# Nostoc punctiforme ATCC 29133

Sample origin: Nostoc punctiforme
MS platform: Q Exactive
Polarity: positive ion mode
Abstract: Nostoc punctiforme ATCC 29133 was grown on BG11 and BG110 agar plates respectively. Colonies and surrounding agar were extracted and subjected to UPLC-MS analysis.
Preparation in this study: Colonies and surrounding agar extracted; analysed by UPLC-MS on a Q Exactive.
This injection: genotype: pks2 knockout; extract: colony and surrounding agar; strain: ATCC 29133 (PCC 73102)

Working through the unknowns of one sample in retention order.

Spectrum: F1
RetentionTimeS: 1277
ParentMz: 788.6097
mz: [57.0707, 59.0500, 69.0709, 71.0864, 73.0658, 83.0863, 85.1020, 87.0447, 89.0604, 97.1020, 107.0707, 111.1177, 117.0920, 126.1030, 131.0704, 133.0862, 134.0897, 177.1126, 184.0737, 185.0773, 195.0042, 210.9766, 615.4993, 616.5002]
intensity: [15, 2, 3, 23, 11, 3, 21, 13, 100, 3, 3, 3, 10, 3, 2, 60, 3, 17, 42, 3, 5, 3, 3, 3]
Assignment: Fragments with one fitting formula: 89.0604 C4H9O2+, 87.0447 C4H7O2+, 85.1020 C6H13+, 73.0658 C4H9O+, 71.0864 C5H11+, 57.0707 C4H9+. Often a marker: 89.0604 (polyethylene glycol unit); isomers are possible. No formula scored well. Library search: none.

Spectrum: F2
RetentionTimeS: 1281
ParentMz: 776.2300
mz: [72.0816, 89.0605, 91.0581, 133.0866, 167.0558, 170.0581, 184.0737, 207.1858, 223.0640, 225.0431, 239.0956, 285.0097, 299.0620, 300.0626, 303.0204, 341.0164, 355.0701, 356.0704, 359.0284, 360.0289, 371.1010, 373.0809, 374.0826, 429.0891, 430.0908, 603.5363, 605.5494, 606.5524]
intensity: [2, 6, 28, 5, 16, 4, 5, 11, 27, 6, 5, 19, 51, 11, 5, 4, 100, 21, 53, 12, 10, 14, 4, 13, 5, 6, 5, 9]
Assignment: Reads as siloxane background ion. (p = 0.95)

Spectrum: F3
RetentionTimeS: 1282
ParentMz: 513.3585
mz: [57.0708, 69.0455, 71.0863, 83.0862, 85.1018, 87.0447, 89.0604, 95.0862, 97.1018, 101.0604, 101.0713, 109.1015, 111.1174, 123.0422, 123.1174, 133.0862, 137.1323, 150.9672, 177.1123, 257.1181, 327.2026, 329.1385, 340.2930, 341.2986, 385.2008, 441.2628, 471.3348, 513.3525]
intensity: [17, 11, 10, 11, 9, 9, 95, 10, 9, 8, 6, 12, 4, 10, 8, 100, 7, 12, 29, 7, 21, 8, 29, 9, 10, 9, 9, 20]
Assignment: Fragments with one fitting formula: 109.1015 C8H13+, 97.1018 C7H13+, 95.0862 C7H11+, 89.0604 C4H9O2+, 83.0862 C6H11+, 71.0863 C5H11+, 69.0455 C3H5N2+, 57.0708 C4H9+. Often a marker: 89.0604 (polyethylene glycol unit); isomers are possible. No formula scored well. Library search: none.

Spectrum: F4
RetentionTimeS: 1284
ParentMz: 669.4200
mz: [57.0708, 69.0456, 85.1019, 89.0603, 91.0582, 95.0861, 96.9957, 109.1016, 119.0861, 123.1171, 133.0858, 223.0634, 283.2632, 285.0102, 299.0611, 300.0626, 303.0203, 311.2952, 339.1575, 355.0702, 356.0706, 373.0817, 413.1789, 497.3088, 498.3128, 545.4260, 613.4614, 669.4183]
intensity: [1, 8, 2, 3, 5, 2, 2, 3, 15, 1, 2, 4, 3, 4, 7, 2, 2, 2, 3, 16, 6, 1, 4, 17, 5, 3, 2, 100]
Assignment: Fragments with one fitting formula: 123.1171 C9H15+, 119.0861 C9H11+, 109.1016 C8H13+, 95.0861 C7H11+, 89.0603 C4H9O2+, 85.1019 C6H13+, 69.0456 C3H5N2+, 57.0708 C4H9+. Often a marker: 89.0603 (polyethylene glycol unit); isomers are possible. No formula scored well. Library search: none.

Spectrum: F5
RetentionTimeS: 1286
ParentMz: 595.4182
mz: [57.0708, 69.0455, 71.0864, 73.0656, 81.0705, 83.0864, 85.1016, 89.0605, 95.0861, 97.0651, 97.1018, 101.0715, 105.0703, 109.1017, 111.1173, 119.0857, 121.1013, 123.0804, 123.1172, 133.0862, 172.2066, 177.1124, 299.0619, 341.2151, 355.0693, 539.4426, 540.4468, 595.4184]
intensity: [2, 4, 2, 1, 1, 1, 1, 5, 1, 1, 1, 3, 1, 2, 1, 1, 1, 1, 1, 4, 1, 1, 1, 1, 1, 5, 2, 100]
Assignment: Fragments with one fitting formula: 109.1017 C8H13+, 101.0715 C4H9N2O+, 97.1018 C7H13+, 89.0605 C4H9O2+, 83.0864 C6H11+, 71.0864 C5H11+, 69.0455 C3H5N2+, 57.0708 C4H9+. Often a marker: 89.0605 (polyethylene glycol unit); isomers are possible. No formula scored well. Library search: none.

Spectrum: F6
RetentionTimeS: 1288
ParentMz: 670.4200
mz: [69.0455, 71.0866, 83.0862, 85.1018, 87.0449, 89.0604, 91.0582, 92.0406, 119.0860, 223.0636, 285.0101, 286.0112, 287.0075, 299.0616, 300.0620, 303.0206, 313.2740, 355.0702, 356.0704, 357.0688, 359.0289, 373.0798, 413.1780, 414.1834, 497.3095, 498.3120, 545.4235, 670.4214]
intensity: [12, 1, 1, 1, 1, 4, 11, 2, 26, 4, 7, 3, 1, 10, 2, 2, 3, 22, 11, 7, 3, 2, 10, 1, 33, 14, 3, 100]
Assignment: Fragments with one fitting formula: 119.0860 C9H11+, 89.0604 C4H9O2+, 69.0455 C3H5N2+. No formula scored well. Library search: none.

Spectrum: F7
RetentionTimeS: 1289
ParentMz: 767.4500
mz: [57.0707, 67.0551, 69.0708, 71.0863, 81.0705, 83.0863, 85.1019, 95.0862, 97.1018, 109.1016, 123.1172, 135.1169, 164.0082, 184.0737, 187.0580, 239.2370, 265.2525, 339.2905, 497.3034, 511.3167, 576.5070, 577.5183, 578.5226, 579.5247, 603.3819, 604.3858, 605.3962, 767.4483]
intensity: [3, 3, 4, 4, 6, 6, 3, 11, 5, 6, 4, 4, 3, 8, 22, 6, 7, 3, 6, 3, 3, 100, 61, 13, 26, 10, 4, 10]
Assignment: Fragments with one fitting formula: 109.1016 C8H13+, 97.1018 C7H13+, 95.0862 C7H11+, 83.0863 C6H11+, 81.0705 C6H9+. No formula scored well. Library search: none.

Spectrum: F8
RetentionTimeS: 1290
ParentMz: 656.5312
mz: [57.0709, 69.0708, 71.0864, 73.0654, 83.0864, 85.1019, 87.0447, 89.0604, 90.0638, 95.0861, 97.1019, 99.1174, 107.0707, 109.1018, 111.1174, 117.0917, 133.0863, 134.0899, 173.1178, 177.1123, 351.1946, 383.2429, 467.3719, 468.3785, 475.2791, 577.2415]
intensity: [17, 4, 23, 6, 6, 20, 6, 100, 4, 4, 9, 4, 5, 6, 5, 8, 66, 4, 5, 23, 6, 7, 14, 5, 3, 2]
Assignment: Tentatively CCCCCCCCCCCCCCCCOCCOCCOCCOCCOCCOCCOCCOCCOCCO or a related isomer (C34H70O10, [M+NH4]+). Class: Organooxygen compounds. (p = 0.63).
Chance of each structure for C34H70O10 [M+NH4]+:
  CCCCCCCCCCCCCCCCOCCOCCOCCOCCOCCOCCOCCOCCOCCO, p=0.63
  not listed, p=0.37

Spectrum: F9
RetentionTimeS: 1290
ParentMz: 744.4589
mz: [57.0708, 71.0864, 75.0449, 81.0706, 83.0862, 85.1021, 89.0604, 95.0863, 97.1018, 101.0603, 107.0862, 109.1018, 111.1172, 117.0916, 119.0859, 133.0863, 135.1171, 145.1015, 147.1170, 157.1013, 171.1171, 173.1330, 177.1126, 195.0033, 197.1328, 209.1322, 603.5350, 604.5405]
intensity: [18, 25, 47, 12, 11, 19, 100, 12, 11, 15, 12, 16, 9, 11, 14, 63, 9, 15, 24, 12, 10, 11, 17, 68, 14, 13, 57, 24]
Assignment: Fragments with one fitting formula: 147.1170 C11H15+, 145.1015 C11H13+, 109.1018 C8H13+, 89.0604 C4H9O2+, 85.1021 C6H13+, 75.0449 C3H7O2+, 71.0864 C5H11+, 57.0708 C4H9+. Often a marker: 89.0604 (polyethylene glycol unit); isomers are possible. No formula scored well. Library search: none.

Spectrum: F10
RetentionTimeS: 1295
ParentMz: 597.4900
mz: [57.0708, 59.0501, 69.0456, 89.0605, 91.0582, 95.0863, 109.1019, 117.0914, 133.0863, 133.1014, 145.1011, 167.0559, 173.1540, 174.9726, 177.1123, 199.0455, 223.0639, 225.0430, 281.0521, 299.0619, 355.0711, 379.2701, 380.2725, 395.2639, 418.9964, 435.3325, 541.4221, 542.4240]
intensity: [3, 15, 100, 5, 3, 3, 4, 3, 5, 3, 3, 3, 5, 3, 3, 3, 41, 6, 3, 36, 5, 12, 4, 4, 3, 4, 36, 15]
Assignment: Fragments with one fitting formula: 89.0605 C4H9O2+, 69.0456 C3H5N2+, 59.0501 C3H7O+. No formula scored well. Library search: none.

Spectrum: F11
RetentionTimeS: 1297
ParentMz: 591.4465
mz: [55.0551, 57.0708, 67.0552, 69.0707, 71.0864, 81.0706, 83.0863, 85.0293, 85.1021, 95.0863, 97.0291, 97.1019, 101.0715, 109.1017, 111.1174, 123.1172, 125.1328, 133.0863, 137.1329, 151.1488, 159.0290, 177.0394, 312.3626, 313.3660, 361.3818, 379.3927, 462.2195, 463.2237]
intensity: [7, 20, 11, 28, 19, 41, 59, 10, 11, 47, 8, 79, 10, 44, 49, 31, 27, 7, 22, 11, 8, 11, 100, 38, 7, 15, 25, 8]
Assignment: Tentative composition C32H63O9+. Another ion of the same compound would help confirm this. (p = 0.77)

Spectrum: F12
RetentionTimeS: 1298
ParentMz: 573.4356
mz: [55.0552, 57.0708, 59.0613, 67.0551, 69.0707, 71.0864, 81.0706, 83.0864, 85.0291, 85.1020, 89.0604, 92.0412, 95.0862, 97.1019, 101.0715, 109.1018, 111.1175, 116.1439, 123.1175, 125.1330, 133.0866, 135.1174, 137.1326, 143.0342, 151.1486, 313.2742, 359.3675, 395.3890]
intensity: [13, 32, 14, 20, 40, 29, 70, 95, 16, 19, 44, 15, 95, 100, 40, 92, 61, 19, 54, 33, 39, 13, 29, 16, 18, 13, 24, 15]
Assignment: Tentative composition C32H61O8+. (p = 0.82)

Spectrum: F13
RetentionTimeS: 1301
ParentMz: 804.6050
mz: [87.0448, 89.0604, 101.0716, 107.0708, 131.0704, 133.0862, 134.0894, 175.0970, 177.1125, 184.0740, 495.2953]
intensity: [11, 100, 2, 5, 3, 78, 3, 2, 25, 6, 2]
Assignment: Fragments with one fitting formula: 107.0708 C4H11O3+, 89.0604 C4H9O2+, 87.0448 C4H7O2+. Often a marker: 89.0604 (polyethylene glycol unit); isomers are possible. No formula scored well. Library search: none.

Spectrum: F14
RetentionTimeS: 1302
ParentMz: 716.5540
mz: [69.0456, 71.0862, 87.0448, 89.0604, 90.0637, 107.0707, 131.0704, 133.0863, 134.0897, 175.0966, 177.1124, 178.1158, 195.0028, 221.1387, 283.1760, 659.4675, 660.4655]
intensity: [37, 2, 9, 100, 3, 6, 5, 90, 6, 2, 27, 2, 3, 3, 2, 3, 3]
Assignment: Ion C36H78NO12+, likely [M+NH4]+ of C36H74O12; structure open. Class: Organooxygen compounds. (p = 0.74).
Chance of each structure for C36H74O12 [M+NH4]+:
  CCCCCCCCCCCCCCOCCOCCOCCOCCOCCOCCOCCOCCOCCOCCOCCO, p=0.46
  not listed, p=0.54

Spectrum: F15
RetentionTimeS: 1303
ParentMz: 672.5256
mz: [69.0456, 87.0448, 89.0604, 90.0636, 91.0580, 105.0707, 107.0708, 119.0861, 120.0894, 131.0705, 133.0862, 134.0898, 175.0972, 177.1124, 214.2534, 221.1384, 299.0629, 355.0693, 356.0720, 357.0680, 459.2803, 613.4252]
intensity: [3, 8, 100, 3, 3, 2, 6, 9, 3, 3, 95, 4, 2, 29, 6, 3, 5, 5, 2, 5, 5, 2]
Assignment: Ion C34H74NO11+, likely [M+NH4]+ of C34H70O11; structure open. Class: Organooxygen compounds. (p = 0.90).
Chance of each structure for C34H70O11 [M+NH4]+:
  CCCCCCCCCCCCCCOCCOCCOCCOCCOCCOCCOCCOCCOCCOCCO, p=0.28
  CCCCCCCCCCCCC(C)OCCOCCOCCOCCOCCOCCOCCOCCOCCOCCO (in silico), p=0.05
  not listed, p=0.67

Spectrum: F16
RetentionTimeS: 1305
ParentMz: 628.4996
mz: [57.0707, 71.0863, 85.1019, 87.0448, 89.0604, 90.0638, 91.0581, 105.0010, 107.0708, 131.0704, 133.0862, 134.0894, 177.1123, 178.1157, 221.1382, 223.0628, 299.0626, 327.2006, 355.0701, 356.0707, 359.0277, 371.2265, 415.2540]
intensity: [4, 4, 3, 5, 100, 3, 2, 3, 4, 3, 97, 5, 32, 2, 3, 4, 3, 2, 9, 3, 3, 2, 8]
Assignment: Tentatively CCCCCCCCCCCCCCOCCOCCOCCOCCOCCOCCOCCOCCOCCO or a related isomer (C32H66O10, [M+NH4]+). Class: Organooxygen compounds. (p = 0.64).
Chance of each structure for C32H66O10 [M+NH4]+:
  CCCCCCCCCCCCCCOCCOCCOCCOCCOCCOCCOCCOCCOCCO, p=0.64
  not listed, p=0.36

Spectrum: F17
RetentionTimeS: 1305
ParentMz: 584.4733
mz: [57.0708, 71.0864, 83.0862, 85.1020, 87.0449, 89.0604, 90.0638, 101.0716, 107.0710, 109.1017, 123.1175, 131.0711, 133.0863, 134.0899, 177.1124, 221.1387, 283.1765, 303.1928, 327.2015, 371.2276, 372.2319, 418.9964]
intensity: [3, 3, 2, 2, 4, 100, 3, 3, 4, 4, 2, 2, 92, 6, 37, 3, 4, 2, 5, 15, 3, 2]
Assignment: Tentatively CCCCCCCCCCCCCCOCCOCCOCCOCCOCCOCCOCCOCCO or a related isomer (C30H62O9, [M+NH4]+). Class: Organooxygen compounds. (p = 0.62).
Chance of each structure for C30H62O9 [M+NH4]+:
  CCCCCCCCCCCCCCOCCOCCOCCOCCOCCOCCOCCOCCO, p=0.62
  not listed, p=0.38

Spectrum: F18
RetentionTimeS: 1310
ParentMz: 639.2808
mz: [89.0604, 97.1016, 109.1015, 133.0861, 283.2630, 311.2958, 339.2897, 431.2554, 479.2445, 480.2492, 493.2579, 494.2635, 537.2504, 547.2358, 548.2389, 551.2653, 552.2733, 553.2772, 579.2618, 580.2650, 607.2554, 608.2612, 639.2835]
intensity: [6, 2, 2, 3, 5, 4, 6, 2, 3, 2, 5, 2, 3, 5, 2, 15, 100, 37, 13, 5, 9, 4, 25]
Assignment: Mass differences fit C2H4O2 to 579.2618. Fragments with one fitting formula: 89.0604 C4H9O2+. Ranked ion formulas (unconfirmed): C28H48O14P+, score 0.16. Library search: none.

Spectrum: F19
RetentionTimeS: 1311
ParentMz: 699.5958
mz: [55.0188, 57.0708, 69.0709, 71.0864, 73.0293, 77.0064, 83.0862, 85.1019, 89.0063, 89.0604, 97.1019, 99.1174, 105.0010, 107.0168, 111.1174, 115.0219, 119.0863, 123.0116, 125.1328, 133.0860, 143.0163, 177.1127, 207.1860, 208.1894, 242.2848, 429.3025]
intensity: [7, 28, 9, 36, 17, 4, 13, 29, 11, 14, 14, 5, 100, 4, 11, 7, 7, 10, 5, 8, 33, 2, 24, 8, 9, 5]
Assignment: Fragments with one fitting formula: 111.1174 C8H15+, 97.1019 C7H13+, 89.0604 C4H9O2+, 85.1019 C6H13+, 83.0862 C6H11+, 73.0293 C3H5O2+, 71.0864 C5H11+, 57.0708 C4H9+. No formula scored well. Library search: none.
